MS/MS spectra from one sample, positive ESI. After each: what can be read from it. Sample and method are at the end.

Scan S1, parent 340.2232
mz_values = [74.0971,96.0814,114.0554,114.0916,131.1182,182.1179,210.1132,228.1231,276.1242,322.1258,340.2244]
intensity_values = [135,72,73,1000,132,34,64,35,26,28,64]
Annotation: C17H30N3O4+; most likely C17H29N3O4 as [M+H]+. No structure assigned. (p = 0.86). Retention time: 3.7 min.
Peak assignments: 74.0971 C4H12N+; 96.0814 C6H10N+; 114.0554 C5H8NO2+; 114.0916 C6H12NO+; 131.1182 C6H15N2O+; 210.1132 C11H16NO3+; 340.2244 C17H30N3O4+ (precursor)

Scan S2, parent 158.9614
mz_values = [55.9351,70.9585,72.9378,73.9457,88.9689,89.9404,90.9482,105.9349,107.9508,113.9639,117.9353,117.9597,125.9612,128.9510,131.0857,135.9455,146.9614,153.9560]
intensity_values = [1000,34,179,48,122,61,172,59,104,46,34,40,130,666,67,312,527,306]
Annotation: Reads as inorganic or metal-containing ion. (p = 0.80). Retention time: 3.5 min.

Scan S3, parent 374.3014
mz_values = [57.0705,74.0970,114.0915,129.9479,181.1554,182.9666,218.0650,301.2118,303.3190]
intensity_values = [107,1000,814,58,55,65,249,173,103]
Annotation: Candidate ion formulas, none certain: C19H40N3O4+, score 0.10. Fragments with one fitting formula: 114.0915 C6H12NO+, 74.0970 C4H12N+, 57.0705 C4H9+. Retention time: 3.6 min.

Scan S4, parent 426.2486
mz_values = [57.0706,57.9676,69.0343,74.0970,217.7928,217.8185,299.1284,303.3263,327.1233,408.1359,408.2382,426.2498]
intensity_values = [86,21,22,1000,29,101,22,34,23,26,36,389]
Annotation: Candidate ion formulas, none certain: C22H36NO7+, score 0.81. The first would be C22H35NO7 as [M+H]+. If C22H36NO7+: assigned ions: 74.0970 C4H12N+, 57.0706 C4H9+. Retention time: 3.5 min.

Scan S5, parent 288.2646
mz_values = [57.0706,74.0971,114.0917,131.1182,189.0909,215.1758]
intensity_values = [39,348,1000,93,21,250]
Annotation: Candidate ion formulas, none certain: C15H34N3O2+, score 0.70. The first would be C15H33N3O2 as [M+H]+. If C15H34N3O2+: peaks explained: 215.1758 C11H23N2O2+, 131.1182 C6H15N2O+, 114.0917 C6H12NO+, 74.0971 C4H12N+. Retention time: 3.3 min.

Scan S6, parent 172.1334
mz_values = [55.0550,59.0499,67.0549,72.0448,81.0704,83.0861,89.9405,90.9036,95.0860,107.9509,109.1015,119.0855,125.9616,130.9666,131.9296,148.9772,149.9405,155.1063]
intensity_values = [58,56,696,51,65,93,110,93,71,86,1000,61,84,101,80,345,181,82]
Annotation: C9H18NO2+; most likely C9H14O2 as [M+NH4]+. No structure assigned. (p = 0.88). Retention time: 3.4 min.
Peak assignments: 55.0550 C4H7+; 59.0499 C3H7O+; 67.0549 C5H7+; 81.0704 C6H9+ loss of C3H9NO2; 83.0861 C6H11+ loss of C3H7NO2; 95.0860 C7H11+ loss of C2H7NO2; 109.1015 C8H13+ loss of CH5NO2; 119.0855 C9H11+ loss of 2 H2O + NH3; 155.1063 C9H15O2+ loss of NH3

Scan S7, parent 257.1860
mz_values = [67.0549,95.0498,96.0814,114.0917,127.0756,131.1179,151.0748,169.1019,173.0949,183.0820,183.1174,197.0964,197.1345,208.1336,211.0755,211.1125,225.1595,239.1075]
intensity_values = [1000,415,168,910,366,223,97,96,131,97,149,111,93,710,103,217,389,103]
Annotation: C13H25N2O3+; most likely C13H24N2O3 as [M+H]+. No structure assigned. (p = 0.85). Retention time: 3.3 min.
Peak assignments: 67.0549 C5H7+; 95.0498 C6H7O+; 96.0814 C6H10N+; 114.0917 C6H12NO+; 127.0756 C7H11O2+; 131.1179 C6H15N2O+; 208.1336 C12H18NO2+ loss of CH7NO; 225.1595 C12H21N2O2+ loss of CH4O

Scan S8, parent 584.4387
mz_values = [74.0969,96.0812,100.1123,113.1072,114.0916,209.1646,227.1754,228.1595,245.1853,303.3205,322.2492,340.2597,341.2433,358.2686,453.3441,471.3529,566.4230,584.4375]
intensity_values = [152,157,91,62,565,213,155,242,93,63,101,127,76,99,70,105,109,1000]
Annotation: [M+H]+ of C30H57N5O6, probably NCCCCCC(=O)NCCCCCC(=O)NCCCCCC(=O)NCCCCCC(=O)NCCCCCC(=O)O. Likely class: Fatty Acyls. (p = 0.78). Retention time: 3.4 min.
Ranked candidates for C30H57N5O6 [M+H]+: NCCCCCC(=O)NCCCCCC(=O)NCCCCCC(=O)NCCCCCC(=O)NCCCCCC(=O)O 0.78; not listed 0.22
Peak assignments: 74.0969 C4H12N+ from *CCCCN; 96.0812 C6H10N+; 100.1123 C6H14N+; 113.1072 C6H13N2+; 114.0916 C6H12NO+ from *C(=O)CCCCCN; 209.1646 C12H21N2O+; 227.1754 C12H23N2O2+ from *C(=O)CCCCCNC(=O)CCCCCN; 228.1595 C12H22NO3+ from *CCCCCC(=O)NCCCCCC(=O)O; 322.2492 C18H32N3O2+; 340.2597 C18H34N3O3+ from *C(=O)CCCCCNC(=O)CCCCCNC(=O)CCCCCN; 341.2433 C16H31N5O3+•; 453.3441 C24H45N4O4+ from *C(=O)CCCCCNC(=O)CCCCCNC(=O)CCCCCNC(=O)CCCCCN; 584.4375 C30H58N5O6+ (precursor)

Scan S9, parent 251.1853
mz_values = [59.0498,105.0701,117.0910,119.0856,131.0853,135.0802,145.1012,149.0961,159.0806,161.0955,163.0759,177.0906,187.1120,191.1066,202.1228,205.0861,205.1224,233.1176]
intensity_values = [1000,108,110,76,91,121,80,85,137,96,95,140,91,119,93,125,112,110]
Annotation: C12H27O5+; most likely C12H26O5 as [M+H]+. No structure assigned. Likely class: Organooxygen compounds. (p = 0.88). Retention time: 3.7 min.
Ranked candidates for C12H26O5 [M+H]+: Tetrapropylene glycol, CC(O)COC(C)COC(C)COC(C)CO 0.44; CC(O)COC(C)COCC(C)OCC(C)O 0.05; not listed 0.51
Peak assignments: 59.0498 C3H7O+; 105.0701 C8H9+; 117.0910 C6H13O2+; 119.0856 C9H11+; 131.0853 C10H11+; 135.0802 C9H11O+; 149.0961 C10H13O+

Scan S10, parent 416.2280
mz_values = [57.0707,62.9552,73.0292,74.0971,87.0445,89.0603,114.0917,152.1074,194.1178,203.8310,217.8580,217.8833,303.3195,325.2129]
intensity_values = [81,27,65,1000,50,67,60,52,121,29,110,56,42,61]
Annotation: Best ion formula, uncertain: C20H34NO8+. This ion alone may not settle the call. (p = 0.58). Retention time: 3.5 min.
Peak assignments: 57.0707 C4H9+; 73.0292 C3H5O2+; 74.0971 C4H12N+; 87.0445 C4H7O2+; 89.0603 C4H9O2+; 114.0917 C6H12NO+; 152.1074 C9H14NO+; 194.1178 C11H16NO2+

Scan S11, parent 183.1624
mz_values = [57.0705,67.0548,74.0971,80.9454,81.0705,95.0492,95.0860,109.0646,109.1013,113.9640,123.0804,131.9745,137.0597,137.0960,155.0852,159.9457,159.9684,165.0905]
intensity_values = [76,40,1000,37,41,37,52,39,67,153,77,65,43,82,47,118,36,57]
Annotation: Fragments with one fitting formula: 109.1013 C8H13+, 74.0971 C4H12N+. Retention time: 3.5 min.

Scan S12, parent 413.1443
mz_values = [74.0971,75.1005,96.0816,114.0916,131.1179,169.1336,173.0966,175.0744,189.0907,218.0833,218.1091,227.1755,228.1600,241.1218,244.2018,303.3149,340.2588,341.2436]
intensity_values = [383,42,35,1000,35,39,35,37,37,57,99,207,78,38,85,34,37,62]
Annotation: Best ion formula, uncertain: C19H25O10+. This scan alone may not settle the call. Much of the strong signal is not assigned to this ion. Retention time: 3.5 min.

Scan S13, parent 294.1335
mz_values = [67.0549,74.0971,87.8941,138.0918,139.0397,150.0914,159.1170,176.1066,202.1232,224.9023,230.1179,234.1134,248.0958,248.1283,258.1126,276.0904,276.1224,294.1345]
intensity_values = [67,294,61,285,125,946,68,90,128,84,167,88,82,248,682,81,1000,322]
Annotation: C15H20NO5+; most likely C15H19NO5 as [M+H]+. No structure assigned. (p = 0.81). Retention time: 3.6 min.
Peak assignments: 67.0549 C5H7+; 74.0971 C4H12N+; 138.0918 C8H12NO+; 139.0397 C7H7O3+; 150.0914 C9H12NO+; 159.1170 C12H15+; 176.1066 C11H14NO+; 202.1232 C13H16NO+ loss of C2H4O4; 230.1179 C14H16NO2+ loss of CH2O2 + H2O; 234.1134 C13H16NO3+ loss of C2H4O2; 248.1283 C14H18NO3+ loss of CH2O2; 258.1126 C15H16NO3+ loss of 2 H2O; 294.1345 C15H20NO5+ (precursor)

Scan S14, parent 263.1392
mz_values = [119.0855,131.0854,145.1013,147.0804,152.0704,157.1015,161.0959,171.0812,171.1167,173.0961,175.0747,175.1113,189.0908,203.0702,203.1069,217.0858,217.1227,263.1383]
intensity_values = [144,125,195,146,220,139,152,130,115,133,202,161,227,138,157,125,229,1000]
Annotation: Best ion formula, uncertain: C14H19N2O3+. (p = 0.88). Retention time: 3.4 min.
Peak assignments: 119.0855 C9H11+; 131.0854 C10H11+; 145.1013 C11H13+; 147.0804 C10H11O+; 152.0704 C8H10NO2+; 157.1015 C12H13+; 161.0959 C11H13O+; 171.0812 C12H11O+ loss of C2H8N2O2; 171.1167 C13H15+ loss of CH4N2O3; 173.0961 C12H13O+ loss of C2H6N2O2; 175.1113 C12H15O+ loss of C2H4N2O2; 189.0908 C12H13O2+ loss of C2H6N2O; 203.0702 C12H11O3+ loss of C2H8N2; 203.1069 C13H15O2+ loss of CH4N2O; 217.0858 C13H13O3+ loss of CH6N2; 263.1383 C14H19N2O3+ (precursor)

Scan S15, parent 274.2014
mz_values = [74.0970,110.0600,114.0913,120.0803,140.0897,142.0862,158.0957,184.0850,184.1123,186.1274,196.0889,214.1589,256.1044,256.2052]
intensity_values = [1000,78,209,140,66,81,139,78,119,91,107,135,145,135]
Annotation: Candidate ion formulas, none certain: C14H28NO4+, score 0.46. Fragments with one fitting formula: 142.0862 C7H12NO2+, 114.0913 C6H12NO+, 74.0970 C4H12N+. Retention time: 3.6 min.

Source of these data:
Source given for the study: environmental samples
MS platform: Q Exactive HF
Preparation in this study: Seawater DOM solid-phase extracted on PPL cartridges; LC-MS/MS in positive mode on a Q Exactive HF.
Extract: PPL solid-phase extraction
Method: LC-MS/MS positive mode, Q Exactive HF
Setting: incubation experiment E2
Material: seawater dissolved organic matter
Title: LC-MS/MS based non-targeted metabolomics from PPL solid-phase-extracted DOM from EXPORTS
Tags: DOM, LC-MS/MS
